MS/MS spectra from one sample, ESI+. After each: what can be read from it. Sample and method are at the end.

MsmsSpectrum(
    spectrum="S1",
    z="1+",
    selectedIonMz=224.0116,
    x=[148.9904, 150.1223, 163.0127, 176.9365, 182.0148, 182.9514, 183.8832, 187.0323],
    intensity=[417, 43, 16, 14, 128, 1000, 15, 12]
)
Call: Reads as inorganic or metal-containing ion. This scan alone may not settle the call. Retention time: 1091 s.

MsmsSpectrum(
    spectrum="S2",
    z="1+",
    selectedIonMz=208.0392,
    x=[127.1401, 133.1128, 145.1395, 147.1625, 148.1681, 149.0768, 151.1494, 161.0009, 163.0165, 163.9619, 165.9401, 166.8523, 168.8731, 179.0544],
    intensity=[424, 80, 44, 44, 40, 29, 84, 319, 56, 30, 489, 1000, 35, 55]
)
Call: Reads as inorganic or metal-containing ion. This scan alone may not settle the call. Retention time: 1095 s.

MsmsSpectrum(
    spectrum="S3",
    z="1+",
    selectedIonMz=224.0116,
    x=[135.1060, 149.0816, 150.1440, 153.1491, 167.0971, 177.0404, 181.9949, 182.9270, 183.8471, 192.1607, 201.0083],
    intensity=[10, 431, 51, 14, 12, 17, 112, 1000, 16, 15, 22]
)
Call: Reads as inorganic or metal-containing ion. This scan alone may not settle the call. Retention time: 1097 s.

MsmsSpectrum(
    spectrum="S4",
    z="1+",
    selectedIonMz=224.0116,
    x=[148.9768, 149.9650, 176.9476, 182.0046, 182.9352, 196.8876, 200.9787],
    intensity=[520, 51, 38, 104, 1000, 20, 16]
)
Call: Reads as inorganic or metal-containing ion. Retention time: 1096 s.

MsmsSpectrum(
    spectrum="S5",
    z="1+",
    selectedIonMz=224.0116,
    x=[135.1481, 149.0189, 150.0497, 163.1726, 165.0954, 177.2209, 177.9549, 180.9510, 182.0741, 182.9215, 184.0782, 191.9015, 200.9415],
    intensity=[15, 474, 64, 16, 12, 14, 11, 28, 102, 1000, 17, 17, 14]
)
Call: Reads as inorganic or metal-containing ion. This scan alone may not settle the call. Retention time: 1089 s.

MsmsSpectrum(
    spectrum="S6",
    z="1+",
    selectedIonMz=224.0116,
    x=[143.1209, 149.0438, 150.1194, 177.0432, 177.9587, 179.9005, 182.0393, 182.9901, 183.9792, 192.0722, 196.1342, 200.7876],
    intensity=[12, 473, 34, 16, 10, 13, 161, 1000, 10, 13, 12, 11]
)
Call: Reads as inorganic or metal-containing ion. This scan alone may not settle the call. Retention time: 1092 s.

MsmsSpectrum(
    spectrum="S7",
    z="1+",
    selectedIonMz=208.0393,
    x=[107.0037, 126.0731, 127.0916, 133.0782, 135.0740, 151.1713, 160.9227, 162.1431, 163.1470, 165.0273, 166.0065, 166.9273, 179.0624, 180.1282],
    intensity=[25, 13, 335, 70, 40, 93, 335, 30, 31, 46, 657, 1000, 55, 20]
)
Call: Reads as inorganic or metal-containing ion. This scan alone may not settle the call. Retention time: 1097 s.

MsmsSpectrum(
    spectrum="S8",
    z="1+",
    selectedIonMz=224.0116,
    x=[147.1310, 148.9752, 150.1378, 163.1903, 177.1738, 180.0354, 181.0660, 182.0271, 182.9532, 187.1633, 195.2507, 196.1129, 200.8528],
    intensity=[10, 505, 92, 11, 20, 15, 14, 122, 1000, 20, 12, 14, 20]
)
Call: Reads as inorganic or metal-containing ion. This scan alone may not settle the call. Retention time: 1090 s.

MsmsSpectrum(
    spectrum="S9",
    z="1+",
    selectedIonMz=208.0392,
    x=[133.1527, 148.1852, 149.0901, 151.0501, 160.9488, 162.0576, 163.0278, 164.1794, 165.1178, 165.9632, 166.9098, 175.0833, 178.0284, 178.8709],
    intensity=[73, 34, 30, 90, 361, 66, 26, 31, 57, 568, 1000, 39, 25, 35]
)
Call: Reads as inorganic or metal-containing ion. This scan alone may not settle the call. Retention time: 1092 s.

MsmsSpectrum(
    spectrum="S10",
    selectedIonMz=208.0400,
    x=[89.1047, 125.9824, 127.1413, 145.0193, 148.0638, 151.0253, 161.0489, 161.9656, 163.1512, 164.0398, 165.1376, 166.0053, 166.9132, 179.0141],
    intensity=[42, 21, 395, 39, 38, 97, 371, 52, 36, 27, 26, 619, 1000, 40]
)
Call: Reads as inorganic or metal-containing ion. This scan alone may not settle the call. Retention time: 1090 s.

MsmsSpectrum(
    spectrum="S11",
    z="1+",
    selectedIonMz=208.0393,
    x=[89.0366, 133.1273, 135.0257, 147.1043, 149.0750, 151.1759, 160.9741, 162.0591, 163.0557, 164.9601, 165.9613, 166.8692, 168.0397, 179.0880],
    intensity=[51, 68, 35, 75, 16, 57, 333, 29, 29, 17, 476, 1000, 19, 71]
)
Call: Reads as inorganic or metal-containing ion. Retention time: 1093 s.

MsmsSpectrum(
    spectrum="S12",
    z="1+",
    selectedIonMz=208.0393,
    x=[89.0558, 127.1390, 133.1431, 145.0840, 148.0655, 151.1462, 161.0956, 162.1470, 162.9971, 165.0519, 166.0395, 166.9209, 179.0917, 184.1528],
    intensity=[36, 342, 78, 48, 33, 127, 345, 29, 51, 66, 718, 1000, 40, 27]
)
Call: Reads as inorganic or metal-containing ion. This scan alone may not settle the call. Retention time: 1089 s.

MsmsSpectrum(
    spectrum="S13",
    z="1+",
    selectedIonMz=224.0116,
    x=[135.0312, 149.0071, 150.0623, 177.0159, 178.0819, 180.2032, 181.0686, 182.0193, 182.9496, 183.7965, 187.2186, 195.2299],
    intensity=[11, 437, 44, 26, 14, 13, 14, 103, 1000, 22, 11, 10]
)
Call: Reads as inorganic or metal-containing ion. This scan alone may not settle the call. Retention time: 1093 s.

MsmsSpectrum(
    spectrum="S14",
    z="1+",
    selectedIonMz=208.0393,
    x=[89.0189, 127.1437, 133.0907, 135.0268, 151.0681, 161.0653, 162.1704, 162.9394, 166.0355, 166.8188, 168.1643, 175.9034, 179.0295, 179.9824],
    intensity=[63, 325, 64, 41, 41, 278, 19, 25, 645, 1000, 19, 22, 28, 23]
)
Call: Reads as inorganic or metal-containing ion. This scan alone may not settle the call. Retention time: 1091 s.

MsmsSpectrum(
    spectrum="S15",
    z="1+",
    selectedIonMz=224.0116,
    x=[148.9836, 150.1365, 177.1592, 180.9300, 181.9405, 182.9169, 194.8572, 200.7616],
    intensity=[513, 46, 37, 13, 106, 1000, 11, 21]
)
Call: Reads as inorganic or metal-containing ion. Retention time: 1094 s.

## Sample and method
Organism: Thalassiosira pseudonana
Instrument: Thermo Scientific LTQ FT Ultra
Sample: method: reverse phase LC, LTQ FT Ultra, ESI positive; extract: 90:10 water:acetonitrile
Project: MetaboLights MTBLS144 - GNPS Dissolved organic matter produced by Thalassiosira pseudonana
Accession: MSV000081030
